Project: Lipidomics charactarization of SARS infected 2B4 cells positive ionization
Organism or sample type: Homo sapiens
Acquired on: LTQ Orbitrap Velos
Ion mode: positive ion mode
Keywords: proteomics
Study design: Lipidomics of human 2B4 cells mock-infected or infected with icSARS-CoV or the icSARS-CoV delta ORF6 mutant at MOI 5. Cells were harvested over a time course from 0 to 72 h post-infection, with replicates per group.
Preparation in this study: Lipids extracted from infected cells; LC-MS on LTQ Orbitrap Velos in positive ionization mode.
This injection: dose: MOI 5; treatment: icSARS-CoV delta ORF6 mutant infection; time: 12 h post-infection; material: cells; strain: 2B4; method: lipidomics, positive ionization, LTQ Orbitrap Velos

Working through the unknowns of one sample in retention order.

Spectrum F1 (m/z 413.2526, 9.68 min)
{395.2425, 63.3 C22H35O6+ (loss of H2O) | 395.1677, 5.7 | 299.1385, 5.9 | 277.1798, 9.6 C17H25O3+ (loss of C5H12O4) | 221.1169, 100.0 C13H17O3+ (loss of C9H20O4) | 219.0872, 9.8 C9H15O6+ (loss of C13H22O) | 213.0543, 4.4 C13H9O3+ | 203.1063, 6.3 C13H15O2+ | 181.0852, 4.3 C10H13O3+ | 175.1116, 6.9 C12H15O+ | 134.0679, 12.0 | 133.0647, 41.7 C9H9O+ | 119.0854, 33.4 C9H11+ | 111.0443, 8.0 C6H7O2+ | 107.0491, 4.4 C7H7O+ | 101.0596, 4.2 C5H9O2+}
What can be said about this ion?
C22H37O7+; most likely C22H36O7 as [M+H]+. No structure assigned. (p = 0.84)

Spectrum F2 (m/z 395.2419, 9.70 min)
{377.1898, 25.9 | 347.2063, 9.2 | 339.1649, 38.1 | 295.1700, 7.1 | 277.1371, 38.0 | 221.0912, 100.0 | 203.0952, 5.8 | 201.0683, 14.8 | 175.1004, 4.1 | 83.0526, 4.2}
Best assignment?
Tentative composition C22H35O6+. This ion alone may not settle the call. Much of the strong signal is not assigned to this ion.

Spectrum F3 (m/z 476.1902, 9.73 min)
{238.0495, 8.6 C14H8NO3+ | 180.0652, 11.8 C9H10NO3+ | 135.0802, 13.4 C9H11O+ | 134.0724, 35.6 C9H10O+• | 133.0646, 20.9 C9H9O+ | 119.0854, 100.0 C9H11+ | 118.0777, 12.0 C9H10+• | 117.0698, 4.5 C9H9+ | 106.0776, 6.9 | 105.0698, 6.2 C8H9+}
Identity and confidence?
Tentative composition C24H30NO9+. This ion alone may not settle the call. (p = 0.63)

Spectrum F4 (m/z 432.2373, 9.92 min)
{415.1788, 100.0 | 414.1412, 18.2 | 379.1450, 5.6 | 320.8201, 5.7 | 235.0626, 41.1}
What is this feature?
Tentative composition C24H34NO6+. A better scan would help confirm this. Much of the strong signal is not assigned to this ion.

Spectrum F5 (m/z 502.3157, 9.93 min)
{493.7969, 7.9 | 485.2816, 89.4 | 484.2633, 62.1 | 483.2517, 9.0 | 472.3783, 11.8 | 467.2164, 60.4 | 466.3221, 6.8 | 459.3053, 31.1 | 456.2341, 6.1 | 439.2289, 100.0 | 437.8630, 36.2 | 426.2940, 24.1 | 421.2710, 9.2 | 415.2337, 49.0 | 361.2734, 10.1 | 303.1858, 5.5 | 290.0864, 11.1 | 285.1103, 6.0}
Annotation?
The ion is C29H44NO6+. A better scan would help confirm this. Much of the strong signal is not assigned to this ion.

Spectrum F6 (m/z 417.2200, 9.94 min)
{399.1609, 4.9 | 297.0788, 23.9 | 296.0852, 17.6 | 295.0901, 5.6 | 279.0723, 7.2 | 278.0650, 5.7 | 132.9935, 4.2 | 127.0020, 8.2 | 121.0322, 18.6 C4H9O2S+ | 120.0233, 67.6 | 119.0408, 100.0}
Best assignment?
Tentative composition C23H33N2O3S+. A better scan would help confirm this. (p = 0.74)

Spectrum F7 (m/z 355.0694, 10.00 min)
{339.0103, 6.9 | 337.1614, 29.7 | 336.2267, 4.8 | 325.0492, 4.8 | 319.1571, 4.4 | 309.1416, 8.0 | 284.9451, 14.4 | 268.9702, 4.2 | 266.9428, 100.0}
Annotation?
Reads as siloxane background ion. A better scan would help confirm this. (p = 0.93)

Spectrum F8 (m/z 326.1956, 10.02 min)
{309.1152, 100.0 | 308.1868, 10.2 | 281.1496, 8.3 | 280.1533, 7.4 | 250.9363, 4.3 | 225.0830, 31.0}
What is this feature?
The ion is C17H28NO5+. A better scan would help confirm this. Much of the strong signal is not assigned to this ion.

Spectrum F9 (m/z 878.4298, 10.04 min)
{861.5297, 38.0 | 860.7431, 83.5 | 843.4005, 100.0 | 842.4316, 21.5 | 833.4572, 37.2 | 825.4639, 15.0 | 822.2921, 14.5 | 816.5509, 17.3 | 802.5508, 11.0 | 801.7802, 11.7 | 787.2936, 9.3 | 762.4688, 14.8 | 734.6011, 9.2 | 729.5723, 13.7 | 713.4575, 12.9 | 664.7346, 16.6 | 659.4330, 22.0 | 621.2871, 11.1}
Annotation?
Tentative composition C48H64NO14+. This ion alone may not settle the call. Much of the strong signal is not assigned to this ion.

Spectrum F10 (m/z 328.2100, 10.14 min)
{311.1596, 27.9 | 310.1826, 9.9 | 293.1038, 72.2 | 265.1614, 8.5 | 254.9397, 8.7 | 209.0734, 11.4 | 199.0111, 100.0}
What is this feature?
Tentative composition C17H30NO5+. A better scan would help confirm this. Much of the strong signal is not assigned to this ion.

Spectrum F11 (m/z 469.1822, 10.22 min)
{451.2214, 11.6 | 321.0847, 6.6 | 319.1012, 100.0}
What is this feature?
Tentative composition C24H30NaO8+. A better scan would help confirm this. Much of the strong signal is not assigned to this ion.

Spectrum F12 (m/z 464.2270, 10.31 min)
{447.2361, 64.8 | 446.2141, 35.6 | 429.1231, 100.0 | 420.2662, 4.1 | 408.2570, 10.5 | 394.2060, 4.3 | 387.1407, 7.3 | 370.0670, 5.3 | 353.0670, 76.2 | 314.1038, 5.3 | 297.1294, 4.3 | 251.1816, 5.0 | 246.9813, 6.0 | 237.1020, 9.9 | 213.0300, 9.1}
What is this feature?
Tentative composition C24H34NO8+. This ion alone may not settle the call. Much of the strong signal is not assigned to this ion.

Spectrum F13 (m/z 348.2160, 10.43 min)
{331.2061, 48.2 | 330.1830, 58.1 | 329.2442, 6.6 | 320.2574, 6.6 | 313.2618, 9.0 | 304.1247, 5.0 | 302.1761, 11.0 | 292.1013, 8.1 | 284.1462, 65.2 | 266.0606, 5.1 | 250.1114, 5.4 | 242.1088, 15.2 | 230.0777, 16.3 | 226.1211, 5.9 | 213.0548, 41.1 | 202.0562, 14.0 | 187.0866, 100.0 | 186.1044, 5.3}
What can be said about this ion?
Tentative composition C20H30NO4+. Much of the strong signal is not assigned to this ion.

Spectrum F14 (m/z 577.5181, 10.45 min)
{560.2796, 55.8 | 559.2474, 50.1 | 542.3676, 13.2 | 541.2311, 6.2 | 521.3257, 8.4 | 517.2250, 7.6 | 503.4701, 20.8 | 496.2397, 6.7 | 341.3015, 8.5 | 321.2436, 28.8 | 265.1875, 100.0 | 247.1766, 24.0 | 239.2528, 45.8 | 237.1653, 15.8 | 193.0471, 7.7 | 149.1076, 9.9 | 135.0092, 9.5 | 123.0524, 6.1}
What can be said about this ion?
The ion is C37H69O4+. A better scan would help confirm this. Much of the strong signal is not assigned to this ion.

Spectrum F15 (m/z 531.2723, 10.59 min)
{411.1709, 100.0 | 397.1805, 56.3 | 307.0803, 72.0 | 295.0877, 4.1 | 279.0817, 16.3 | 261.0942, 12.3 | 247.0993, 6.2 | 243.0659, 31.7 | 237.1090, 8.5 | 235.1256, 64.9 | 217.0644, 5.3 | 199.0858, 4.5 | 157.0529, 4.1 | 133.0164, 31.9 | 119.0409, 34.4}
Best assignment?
Tentative composition C33H39O6+. This ion alone may not settle the call. Much of the strong signal is not assigned to this ion.

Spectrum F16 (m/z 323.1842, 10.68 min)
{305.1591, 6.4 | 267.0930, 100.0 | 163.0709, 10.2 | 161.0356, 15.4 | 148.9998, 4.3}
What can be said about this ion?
Tentative composition C18H27O5+. A better scan would help confirm this. Much of the strong signal is not assigned to this ion.

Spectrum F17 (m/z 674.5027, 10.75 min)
{537.5845, 4.0 | 233.1746, 8.6 C12H25O4+ | 185.1539, 4.7 C11H21O2+ | 175.1325, 42.5 C9H19O3+ | 157.1212, 6.0 C9H17O2+ | 117.0909, 100.0 C6H13O2+ | 115.0751, 31.6 C6H11O2+ | 99.0806, 7.3 C6H11O+}
Annotation?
Tentatively PPG (11), CC(O)COC(C)COC(C)COC(C)COC(C)COC(C)COC(C)COC(C)COC(C)COC(C)COC(C)CO (C33H68O12, [M+NH4]+). Class: Organooxygen compounds. (p = 0.70).
Ranked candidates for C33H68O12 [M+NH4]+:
  PPG (11), CC(O)COC(C)COC(C)COC(C)COC(C)COC(C)COC(C)COC(C)COC(C)COC(C)COC(C)CO (70%)
  not listed (30%)

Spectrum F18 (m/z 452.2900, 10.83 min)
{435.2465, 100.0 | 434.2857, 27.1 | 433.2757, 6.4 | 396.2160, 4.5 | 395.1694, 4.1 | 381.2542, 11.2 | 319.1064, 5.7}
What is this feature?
Tentative composition C27H38N3O3+. A better scan would help confirm this. Much of the strong signal is not assigned to this ion.

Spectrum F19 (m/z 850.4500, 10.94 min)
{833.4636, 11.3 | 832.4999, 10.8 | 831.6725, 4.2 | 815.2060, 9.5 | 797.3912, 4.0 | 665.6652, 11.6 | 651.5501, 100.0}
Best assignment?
Tentative composition C42H69NNaO15+. A better scan would help confirm this. Much of the strong signal is not assigned to this ion.

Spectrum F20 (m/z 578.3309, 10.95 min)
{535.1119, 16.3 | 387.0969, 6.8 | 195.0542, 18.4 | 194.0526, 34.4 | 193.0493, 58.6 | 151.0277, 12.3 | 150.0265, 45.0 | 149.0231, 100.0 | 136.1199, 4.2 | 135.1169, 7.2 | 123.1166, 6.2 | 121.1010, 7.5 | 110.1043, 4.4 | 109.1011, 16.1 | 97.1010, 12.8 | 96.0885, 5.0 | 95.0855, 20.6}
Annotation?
Low-mass fragments fit 135.1169 C10H15+, 123.1166 C9H15+, 121.1010 C9H13+, 109.1011 C8H13+, 97.1010 C7H13+, 95.0855 C7H11+. No confident formula. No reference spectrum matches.

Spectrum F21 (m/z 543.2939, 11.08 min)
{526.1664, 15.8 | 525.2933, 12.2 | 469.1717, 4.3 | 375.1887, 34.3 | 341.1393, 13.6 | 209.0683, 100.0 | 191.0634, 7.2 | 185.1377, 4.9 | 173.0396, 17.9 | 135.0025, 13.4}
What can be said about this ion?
Tentative composition C31H43O8+. A better scan would help confirm this. Much of the strong signal is not assigned to this ion.

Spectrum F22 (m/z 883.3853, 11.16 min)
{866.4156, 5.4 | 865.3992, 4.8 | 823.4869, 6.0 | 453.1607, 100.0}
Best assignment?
Tentative composition C48H49F2N10O5+. A better scan would help confirm this. (p = 0.69).
Ranked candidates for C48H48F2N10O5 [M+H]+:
  Orforglipron, Cc1cc(-n2nc3c(c2-n2ccn(-c4ccc5c(cnn5C)c4F)c2=O)C(C)N(C(=O)c2cc4cc(C5CCOC(C)(C)C5)ccc4n2C2(c4noc(=O)[nH]4)CC2C)CC3)cc(C)c1F (14%)
  not listed (86%)

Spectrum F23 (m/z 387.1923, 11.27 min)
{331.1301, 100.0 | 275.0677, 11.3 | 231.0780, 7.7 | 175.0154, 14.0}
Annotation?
Neutral losses: C4H8 to 331.1301. Formula candidates: C19H32O6P+ 0.55; C24H28NaO3+ 0.09. The first would be C19H31O6P as [M+H]+. Under C19H32O6P+: assigned ions: 331.1301 C15H24O6P+, 275.0677 C11H16O6P+, 231.0780 C10H16O4P+, 175.0154 C6H8O4P+. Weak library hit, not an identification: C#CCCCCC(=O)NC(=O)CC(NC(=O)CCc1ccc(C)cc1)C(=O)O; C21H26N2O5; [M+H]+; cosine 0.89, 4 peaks.

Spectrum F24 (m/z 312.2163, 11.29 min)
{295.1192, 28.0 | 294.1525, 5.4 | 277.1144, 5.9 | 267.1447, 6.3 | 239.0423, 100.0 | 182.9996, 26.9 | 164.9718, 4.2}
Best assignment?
The ion is C17H30NO4+. A better scan would help confirm this. Much of the strong signal is not assigned to this ion.

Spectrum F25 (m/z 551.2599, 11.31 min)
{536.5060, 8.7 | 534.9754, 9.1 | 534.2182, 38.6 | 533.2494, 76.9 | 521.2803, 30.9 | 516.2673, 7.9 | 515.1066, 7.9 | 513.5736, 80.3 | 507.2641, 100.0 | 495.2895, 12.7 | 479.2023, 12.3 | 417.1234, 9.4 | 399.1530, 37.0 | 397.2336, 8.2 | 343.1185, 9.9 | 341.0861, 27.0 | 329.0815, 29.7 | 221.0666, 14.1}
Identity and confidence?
Tentative composition C30H40NaO8+.
